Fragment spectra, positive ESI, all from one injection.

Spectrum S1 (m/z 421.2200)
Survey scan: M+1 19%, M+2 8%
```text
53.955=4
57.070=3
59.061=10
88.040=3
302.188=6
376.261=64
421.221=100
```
Composition C18H38KO8+; not identified further. Another ion of the same compound would help confirm this. Elutes at 78 s. Collision energy 35.

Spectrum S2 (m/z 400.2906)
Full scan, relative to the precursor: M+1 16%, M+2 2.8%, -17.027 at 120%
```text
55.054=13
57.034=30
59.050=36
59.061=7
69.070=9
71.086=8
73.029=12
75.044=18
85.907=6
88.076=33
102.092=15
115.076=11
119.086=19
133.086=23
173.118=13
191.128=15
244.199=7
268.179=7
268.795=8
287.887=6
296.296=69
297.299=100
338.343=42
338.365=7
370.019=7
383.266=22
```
Composition C18H42NO8+; not identified further. This scan alone may not settle the call. (p = 0.96). Elutes at 80 s. Collision energy 35.
Assigned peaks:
- 55.054 C4H7+
- 57.034 C3H5O+
- 59.050 C3H7O+
- 69.070 C5H9+
- 71.086 C5H11+
- 73.029 C3H5O2+
- 75.044 C3H7O2+
- 115.076 C6H11O2+
- 119.086 C9H11+
- 133.086 C6H13O3+
- 173.118 C9H17O3+
- 191.128 C9H19O4+
- 383.266 C18H39O8+ (loss of NH3)

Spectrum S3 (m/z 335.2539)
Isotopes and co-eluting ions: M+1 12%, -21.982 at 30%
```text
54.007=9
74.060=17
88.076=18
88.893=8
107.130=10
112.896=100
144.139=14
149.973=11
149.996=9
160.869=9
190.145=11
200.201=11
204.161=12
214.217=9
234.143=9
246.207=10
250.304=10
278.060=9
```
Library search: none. No confident formula. Elutes at 87 s. Collision energy 35.

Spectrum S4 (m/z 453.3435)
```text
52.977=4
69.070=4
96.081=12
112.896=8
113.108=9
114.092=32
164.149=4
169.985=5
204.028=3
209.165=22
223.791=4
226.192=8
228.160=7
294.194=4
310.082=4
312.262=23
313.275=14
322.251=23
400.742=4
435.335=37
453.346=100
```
Tentative composition C24H45N4O4+. (p = 0.80) The spectrum may be mixed. Elutes at 91 s. Collision energy 35.
Assigned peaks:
- 69.070 C5H9+
- 96.081 C6H10N+
- 113.108 C6H13N2+
- 114.092 C6H12NO+
- 209.165 C12H21N2O+
- 226.192 C12H24N3O+
- 228.160 C12H22NO3+
- 294.194 C16H26N2O3+•
- 313.275 C19H37O3+ (loss of C5H8N4O)
- 322.251 C18H32N3O2+ (loss of C6H13NO2)
- 435.335 C24H43N4O3+ (loss of H2O)
- 453.346 precursor

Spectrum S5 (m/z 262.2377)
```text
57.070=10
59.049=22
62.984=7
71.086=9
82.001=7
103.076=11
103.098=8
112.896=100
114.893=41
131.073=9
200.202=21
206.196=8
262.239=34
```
Composition C14H32NO3+; not identified further. This scan alone may not settle the call. Some main peaks are unassigned, so the spectrum may be mixed. The spectrum may be mixed. Elutes at 137 s. Collision energy 35.

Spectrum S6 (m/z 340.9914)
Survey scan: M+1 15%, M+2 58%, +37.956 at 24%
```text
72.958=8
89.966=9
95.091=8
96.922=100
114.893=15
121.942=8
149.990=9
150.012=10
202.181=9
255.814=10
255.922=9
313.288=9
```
Reads as inorganic or metal-containing ion. (p = 0.65). Elutes at 165 s. Collision energy 35.

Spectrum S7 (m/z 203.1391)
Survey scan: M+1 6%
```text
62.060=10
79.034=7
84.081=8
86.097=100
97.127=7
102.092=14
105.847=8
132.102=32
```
Tentatively Ala-Leu, CC(C)CC(NC(=O)C(C)N)C(=O)O or a related isomer (C9H18N2O3, [M+H]+). Class: Carboxylic acids and derivatives. (p = 0.52). Elutes at 184 s. Collision energy 35.
Ranked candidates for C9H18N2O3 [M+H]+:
- Ala-Leu, CC(C)CC(NC(=O)C(C)N)C(=O)O 0.52
- Ala-Ile, CCC(C)C(NC(=O)C(C)N)C(=O)O 0.10
- something else 0.38
Assigned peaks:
- 62.060 C2H8NO+ (loss of C7H11NO2)
- 84.081 C5H10N+ (loss of C4H9NO3)
- 86.097 C5H12N+ (loss of C4H7NO3)
- 102.092 C5H12NO+ (loss of C4H7NO2)
- 132.102 C6H14NO2+ (loss of C3H5NO)

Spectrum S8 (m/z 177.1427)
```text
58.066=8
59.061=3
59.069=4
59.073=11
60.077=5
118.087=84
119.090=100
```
Tentative composition C7H18N3O2+. What was isolated is the M+1 isotope of that ion. Elutes at 313 s. Collision energy 35.

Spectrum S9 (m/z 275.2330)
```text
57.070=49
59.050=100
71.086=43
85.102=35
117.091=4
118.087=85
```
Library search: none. Ranked ion formulas (unconfirmed): C14H31N2O3+ (score 0.91, explains 94%). If right, neutral C14H30N2O3, [M+H]+. Assuming C14H31N2O3+: peaks explained: 118.087 C5H12NO2+, 85.102 C6H13+, 71.086 C5H11+, 59.050 C3H7O+, 57.070 C4H9+. The spectrum may be mixed. Elutes at 320 s. Collision energy 35.

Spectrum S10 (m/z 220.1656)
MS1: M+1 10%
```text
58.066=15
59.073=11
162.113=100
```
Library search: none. Ranked ion formulas (unconfirmed): C9H22N3O3+ (score 0.76, explains 82%). Assuming C9H22N3O3+: fragment formulas: 162.113 C7H16NO3+, 58.066 C3H8N+. Elutes at 340 s. Collision energy 35.

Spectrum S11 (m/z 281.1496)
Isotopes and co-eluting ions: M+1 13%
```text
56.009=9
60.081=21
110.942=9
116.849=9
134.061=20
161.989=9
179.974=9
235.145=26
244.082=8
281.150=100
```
Tentative composition C14H21N2O4+. (p = 0.52). Elutes at 342 s. Collision energy 35.
Assigned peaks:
- 60.081 C3H10N+
- 134.061 C8H8NO+ (loss of C6H13NO3)
- 235.145 C13H19N2O2+ (loss of CH2O2)
- 281.150 precursor

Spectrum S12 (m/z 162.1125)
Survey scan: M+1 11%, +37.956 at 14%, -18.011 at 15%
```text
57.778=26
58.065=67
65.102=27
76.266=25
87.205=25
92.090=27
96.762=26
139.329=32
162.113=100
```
Composition C7H16NO3+; not identified further. This scan alone may not settle the call. Some main peaks are unassigned, so the spectrum may be mixed. Elutes at 345 s. Collision energy 35.

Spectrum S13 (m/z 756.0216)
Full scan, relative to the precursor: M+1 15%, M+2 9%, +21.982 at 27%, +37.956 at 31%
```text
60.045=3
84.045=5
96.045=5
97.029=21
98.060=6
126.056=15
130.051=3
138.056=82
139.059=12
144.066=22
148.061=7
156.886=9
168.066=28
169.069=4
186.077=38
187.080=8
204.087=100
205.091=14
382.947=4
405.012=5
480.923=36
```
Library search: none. No confident formula. Elutes at 363 s. Collision energy 35.

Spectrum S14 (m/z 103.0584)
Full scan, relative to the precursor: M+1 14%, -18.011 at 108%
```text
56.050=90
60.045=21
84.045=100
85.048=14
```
Composition C4H8NO2+; not identified further. What was isolated is the M+1 isotope of that ion. (p = 0.98). Elutes at 369 s. Collision energy 35.

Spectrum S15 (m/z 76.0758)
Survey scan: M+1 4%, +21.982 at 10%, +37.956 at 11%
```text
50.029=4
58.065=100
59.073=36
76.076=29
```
Tentatively Trimethylamine N-oxide, C[N+](C)(C)[O-] (C3H9NO, [M+H]+). Class: Organonitrogen compounds. (p = 0.51). Elutes at 372 s. Collision energy 35.
Ranked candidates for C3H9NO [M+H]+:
- Trimethylamine N-oxide, C[N+](C)(C)[O-] 0.51
- something else 0.49
Assigned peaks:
- 58.065 C3H8N+ (loss of H2O)
- 76.076 precursor

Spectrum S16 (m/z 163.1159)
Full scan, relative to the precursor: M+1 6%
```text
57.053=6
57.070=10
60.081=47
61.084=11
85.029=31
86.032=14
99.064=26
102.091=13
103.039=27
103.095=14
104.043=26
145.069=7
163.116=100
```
Composition C7H16NO3+; not identified further. What was isolated is the M+1 isotope of that ion. (p = 0.98). Elutes at 372 s. Collision energy 35.

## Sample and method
Sample origin: Vibrio cholerae
Mass spectrometer: Thermo Fusion Orbitrap
This injection: strain: N16961 background; method: hilic pos; material: bacterial cells; sample source: Bacterial origin; factor: mutanat
Title: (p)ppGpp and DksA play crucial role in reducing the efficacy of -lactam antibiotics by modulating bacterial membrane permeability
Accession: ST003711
